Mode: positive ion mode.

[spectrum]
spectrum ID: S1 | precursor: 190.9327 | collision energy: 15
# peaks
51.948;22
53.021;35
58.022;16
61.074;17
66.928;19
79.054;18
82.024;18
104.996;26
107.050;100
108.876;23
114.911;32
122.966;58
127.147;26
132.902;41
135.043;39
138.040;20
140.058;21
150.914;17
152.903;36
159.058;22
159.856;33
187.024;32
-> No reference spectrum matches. No formula scored well. Retention 5.3 min.

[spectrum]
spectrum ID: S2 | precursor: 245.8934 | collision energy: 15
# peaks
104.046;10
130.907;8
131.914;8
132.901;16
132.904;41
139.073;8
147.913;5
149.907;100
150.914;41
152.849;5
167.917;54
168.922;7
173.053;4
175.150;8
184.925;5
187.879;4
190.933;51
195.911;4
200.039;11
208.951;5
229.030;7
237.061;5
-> Likely inorganic or metal-containing ion. (p = 0.80). Retention 5.3 min.

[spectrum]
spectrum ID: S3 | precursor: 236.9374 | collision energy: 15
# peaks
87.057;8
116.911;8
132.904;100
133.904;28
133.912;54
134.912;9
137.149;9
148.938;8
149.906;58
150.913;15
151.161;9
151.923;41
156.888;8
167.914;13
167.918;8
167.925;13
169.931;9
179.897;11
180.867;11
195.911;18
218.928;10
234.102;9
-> Likely inorganic or metal-containing ion. (p = 0.80). Retention 5.4 min.

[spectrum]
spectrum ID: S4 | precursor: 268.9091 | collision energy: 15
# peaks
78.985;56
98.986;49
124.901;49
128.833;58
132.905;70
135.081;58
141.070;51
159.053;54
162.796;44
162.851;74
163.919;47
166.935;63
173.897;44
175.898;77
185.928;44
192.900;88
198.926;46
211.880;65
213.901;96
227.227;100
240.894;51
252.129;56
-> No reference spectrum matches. No formula scored well. Retention 5.5 min.

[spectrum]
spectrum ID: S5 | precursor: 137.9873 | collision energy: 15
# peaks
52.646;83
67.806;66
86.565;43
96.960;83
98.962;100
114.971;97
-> Likely inorganic or metal-containing ion. This scan alone may not settle the call. (p = 0.78). Retention 5.5 min.

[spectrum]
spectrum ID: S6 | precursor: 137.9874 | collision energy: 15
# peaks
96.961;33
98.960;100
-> Likely inorganic or metal-containing ion. This scan alone may not settle the call. (p = 0.78). Retention 5.6 min.

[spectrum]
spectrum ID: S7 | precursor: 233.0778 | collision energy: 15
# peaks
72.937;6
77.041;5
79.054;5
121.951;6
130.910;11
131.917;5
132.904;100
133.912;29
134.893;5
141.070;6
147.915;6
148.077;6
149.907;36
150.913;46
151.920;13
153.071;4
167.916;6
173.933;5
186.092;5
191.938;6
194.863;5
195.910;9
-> Likely inorganic or metal-containing ion. (p = 0.80). Retention 5.7 min.

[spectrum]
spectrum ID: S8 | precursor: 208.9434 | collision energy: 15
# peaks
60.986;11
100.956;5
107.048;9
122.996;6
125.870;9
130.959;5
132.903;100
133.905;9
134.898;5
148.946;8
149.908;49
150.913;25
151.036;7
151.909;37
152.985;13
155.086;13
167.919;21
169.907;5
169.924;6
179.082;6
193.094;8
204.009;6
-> Likely inorganic or metal-containing ion. This scan alone may not settle the call. (p = 0.78). Retention 5.7 min.

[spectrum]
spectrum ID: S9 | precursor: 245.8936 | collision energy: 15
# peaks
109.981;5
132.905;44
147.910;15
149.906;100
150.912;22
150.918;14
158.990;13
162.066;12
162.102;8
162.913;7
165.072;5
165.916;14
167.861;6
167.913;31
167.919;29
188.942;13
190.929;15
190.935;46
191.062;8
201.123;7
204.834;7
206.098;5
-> Likely inorganic or metal-containing ion. This scan alone may not settle the call. (p = 0.78). Retention 5.8 min.

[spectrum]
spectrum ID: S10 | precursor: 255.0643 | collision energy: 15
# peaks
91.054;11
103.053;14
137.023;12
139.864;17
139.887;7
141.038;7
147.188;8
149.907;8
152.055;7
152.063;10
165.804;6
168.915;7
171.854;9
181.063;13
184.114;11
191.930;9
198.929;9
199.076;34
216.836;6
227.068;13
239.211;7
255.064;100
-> Tentative composition C15H11O4+. Retention 5.9 min.

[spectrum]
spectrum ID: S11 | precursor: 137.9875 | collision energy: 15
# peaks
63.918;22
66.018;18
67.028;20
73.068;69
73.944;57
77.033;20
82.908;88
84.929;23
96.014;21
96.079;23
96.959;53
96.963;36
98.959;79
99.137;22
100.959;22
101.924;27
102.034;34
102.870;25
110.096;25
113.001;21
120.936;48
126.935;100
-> Likely inorganic or metal-containing ion. This scan alone may not settle the call. (p = 0.78). Retention 6.1 min.

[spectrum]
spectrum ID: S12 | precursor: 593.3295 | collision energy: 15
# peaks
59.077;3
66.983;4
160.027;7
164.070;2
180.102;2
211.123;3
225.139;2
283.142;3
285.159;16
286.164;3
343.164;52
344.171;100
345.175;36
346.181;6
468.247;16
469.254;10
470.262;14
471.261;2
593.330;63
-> C33H45N4O6+; most likely C33H44N4O6 as [M+H]+. No structure assigned. Likely class: Tetrapyrroles and derivatives. (p = 0.71). Retention 6.3 min.
Chance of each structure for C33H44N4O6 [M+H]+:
- CCC1=C(C)C(Cc2[nH]c(C=C3N=C(CC4NC(=O)C(C)C4CC)C(C)=C3CCC(=O)O)c(CCC(=O)O)c2C)NC1=O (in silico) (16%)
- none of these (84%)
Annotated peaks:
- 285.159 C17H21N2O2+
- 343.164 C19H23N2O4+
- 344.171 C19H24N2O4+•
- 468.247 C26H34N3O5+
- 469.254 C26H35N3O5+•
- 593.330 C33H45N4O6+ (precursor)

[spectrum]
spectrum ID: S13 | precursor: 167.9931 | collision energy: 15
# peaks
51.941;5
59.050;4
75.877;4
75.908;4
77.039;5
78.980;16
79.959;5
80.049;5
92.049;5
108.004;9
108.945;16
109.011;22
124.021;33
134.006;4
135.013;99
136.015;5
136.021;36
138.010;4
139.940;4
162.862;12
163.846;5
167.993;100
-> Likely 2-Mercaptobenzothiazole, Sc1nc2ccccc2s1 (C7H5NS2, [M+H]+). Likely class: Benzothiazoles. (p = 0.87). Retention 6.5 min.
Chance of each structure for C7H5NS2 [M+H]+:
- 2-Mercaptobenzothiazole, Sc1nc2ccccc2s1 (87%)
- none of these (13%)
Annotated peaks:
- 77.039 C6H5+ phenyl
- 92.049 C6H6N+ (loss of CS2)
- 109.011 C6H5S+ (loss of CHNS)
- 124.021 C6H6NS+ (loss of CS)
- 134.006 C7H4NS+ (loss of H2S)
- 135.013 C7H5NS+•
- 136.021 C7H6NS+ (loss of S)
- 167.993 C7H6NS2+ (precursor)

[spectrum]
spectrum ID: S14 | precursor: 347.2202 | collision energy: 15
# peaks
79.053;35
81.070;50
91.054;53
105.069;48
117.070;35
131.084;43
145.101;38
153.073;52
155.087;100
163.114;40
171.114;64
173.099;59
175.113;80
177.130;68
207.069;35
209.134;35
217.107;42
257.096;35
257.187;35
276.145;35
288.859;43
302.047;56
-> Composition C21H31O4+; not identified further. This scan alone may not settle the call. Much of the strong signal is not assigned to this ion. Retention 6.5 min.

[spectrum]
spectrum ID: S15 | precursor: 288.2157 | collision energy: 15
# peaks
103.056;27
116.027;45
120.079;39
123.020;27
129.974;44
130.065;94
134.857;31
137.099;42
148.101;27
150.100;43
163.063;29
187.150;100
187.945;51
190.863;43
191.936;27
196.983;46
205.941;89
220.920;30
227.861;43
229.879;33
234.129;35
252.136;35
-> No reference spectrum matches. No formula scored well. Retention 6.5 min.

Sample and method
Instrument: Waters SYNAPT G2-S
